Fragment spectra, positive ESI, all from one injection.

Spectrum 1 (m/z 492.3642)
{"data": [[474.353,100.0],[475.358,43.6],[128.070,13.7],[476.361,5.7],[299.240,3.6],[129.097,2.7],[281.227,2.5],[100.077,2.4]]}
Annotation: Likely formula C29H49NO5 ([M+H]+, ion C29H50NO5+). RT 3.9 min.

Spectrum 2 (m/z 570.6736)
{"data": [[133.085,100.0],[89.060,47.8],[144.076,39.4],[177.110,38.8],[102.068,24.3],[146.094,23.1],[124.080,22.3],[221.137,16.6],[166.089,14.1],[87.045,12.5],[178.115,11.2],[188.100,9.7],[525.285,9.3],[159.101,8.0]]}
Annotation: No formula scored well. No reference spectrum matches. RT 4.3 min.

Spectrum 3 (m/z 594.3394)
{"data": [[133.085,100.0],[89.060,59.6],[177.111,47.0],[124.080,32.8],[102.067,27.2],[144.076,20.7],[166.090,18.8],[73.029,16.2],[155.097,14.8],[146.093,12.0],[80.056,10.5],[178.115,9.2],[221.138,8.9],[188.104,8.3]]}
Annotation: No formula scored well. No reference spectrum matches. RT 4.3 min.

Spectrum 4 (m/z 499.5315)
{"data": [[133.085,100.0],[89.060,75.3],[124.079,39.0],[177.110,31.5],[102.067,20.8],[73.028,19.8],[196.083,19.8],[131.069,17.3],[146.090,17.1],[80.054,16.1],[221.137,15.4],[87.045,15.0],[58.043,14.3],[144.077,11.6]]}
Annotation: Fragments with one fitting formula: 73.028 C3H5O2+. No formula scored well. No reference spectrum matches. RT 4.4 min.

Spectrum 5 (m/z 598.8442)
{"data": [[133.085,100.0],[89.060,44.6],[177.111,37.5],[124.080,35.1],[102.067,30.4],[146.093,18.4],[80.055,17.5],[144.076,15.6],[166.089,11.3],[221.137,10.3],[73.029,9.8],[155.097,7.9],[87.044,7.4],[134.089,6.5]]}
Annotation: No formula scored well. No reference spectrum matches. RT 4.6 min.

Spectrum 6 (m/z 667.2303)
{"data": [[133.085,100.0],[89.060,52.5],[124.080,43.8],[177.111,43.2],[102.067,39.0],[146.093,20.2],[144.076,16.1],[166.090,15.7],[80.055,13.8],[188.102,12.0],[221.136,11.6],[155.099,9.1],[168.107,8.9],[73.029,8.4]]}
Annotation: No formula scored well. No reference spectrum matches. RT 5.0 min.

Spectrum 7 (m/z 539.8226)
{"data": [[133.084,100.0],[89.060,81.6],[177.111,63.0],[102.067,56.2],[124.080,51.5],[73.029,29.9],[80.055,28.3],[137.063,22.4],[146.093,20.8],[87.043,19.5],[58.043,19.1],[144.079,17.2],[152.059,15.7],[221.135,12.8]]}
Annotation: Fragments with one fitting formula: 87.043 C4H7O2+. No formula scored well. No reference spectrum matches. RT 5.0 min.

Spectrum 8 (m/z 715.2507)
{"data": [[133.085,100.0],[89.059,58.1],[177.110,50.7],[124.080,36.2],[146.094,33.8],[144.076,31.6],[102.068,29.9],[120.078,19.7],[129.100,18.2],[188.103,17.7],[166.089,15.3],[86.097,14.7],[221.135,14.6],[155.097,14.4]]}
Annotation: Fragments with one fitting formula: 89.059 C4H9O2+. Often a marker: 89.059 (polyethylene glycol unit); isomers are possible. No formula scored well. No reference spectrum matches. RT 5.0 min.

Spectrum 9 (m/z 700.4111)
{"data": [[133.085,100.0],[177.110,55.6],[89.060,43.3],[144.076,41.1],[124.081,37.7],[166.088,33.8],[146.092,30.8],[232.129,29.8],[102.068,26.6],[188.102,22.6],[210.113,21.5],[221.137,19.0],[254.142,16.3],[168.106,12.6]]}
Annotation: No formula scored well. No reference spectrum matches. RT 5.0 min.

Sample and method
Organism or sample type: Homo sapiens
Mass spectrometer: impact
Study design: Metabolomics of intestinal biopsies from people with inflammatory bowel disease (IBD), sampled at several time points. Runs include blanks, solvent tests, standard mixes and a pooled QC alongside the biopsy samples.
Clinical group: inflammatory bowel disease
Material: intestinal biopsy
Accession: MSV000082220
